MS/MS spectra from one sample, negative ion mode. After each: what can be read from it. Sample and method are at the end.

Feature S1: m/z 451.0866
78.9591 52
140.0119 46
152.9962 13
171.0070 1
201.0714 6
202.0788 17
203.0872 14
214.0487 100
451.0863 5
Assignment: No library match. Candidate ion formulas, none certain: C14H20N4O11P-, score 0.32. Observed at 5.1 min. CE 40.

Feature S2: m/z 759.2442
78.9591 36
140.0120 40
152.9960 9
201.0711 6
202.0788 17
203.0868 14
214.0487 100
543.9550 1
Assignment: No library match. Candidate ion formulas, none certain: C37H44O15P-, score 0.23. Observed at 5.1 min. CE 40.

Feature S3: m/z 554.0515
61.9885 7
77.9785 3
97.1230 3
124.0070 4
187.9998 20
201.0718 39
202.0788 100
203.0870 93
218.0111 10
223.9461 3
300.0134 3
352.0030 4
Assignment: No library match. No formula scored well. Observed at 5.0 min. CE 40.

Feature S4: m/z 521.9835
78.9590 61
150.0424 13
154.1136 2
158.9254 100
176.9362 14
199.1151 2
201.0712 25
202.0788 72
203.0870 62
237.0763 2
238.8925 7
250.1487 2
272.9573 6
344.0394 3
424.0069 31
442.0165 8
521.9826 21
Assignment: Ion formula C10H15N5O14P3-; adduct and structure open. Observed at 5.0 min. CE 40.

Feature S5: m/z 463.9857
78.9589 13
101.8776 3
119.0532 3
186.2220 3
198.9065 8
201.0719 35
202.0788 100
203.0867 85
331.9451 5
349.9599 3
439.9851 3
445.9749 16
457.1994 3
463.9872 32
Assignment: Reads as copper adduct ion (CuC13H16NO12Na-). Confidence 0.60. Observed at 5.1 min. CE 40.

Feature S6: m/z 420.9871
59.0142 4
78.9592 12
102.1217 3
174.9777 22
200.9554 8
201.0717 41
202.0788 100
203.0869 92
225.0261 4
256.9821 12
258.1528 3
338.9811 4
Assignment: Reads as copper adduct ion (CuC11H18O11S-). Confidence 0.60. Observed at 5.1 min. CE 40.

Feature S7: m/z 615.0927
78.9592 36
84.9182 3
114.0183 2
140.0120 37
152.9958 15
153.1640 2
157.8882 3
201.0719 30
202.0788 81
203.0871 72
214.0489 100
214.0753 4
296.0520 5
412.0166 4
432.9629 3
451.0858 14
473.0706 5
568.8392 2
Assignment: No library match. Candidate ion formulas, none certain: C16H28N2O21P-, score 0.50. Top candidate: [M-H]- of C16H29N2O21P. If C16H28N2O21P-: fragment formulas: 473.0706 C15H22O15P-, 451.0858 C13H24O15P-, 214.0489 C5H13NO6P-, 152.9958 C3H6O5P-, 140.0120 C2H7NO4P-, 78.9592 O3P-. Observed at 5.1 min. CE 40.

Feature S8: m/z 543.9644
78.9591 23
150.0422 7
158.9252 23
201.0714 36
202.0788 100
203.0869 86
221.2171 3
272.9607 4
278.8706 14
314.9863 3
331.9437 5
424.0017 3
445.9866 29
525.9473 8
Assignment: Ion formula C10H14N5NaO14P3-; adduct and structure open. This ion alone may not settle the call. Observed at 5.1 min. CE 40.

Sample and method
Instrument: Thermo Orbitrap Exploris 120
Preparation in this study: Cells extracted with cold 80% methanol, sonicated, dried and reconstituted. HILIC (Z-HILIC) LC with Orbitrap Exploris 120, negative ESI, full scan m/z 70-1050 at 120000 resolution, data-dependent MS2.
Run type: pooled QC
Sample: chromatography: HILIC; Atlantis Premier BEH Z-HILIC Column (2.1 × 100 mm, 1.7 μm); material: Tumor cells
Project: Metabolic Flux Analysis of Glycolysis and the Pentose Phosphate Pathway Using U-¹³C-Glucose Stable Isotope Tracing in Wild-type and sgTIGAR HT-29 Cl.16E Cells
Repository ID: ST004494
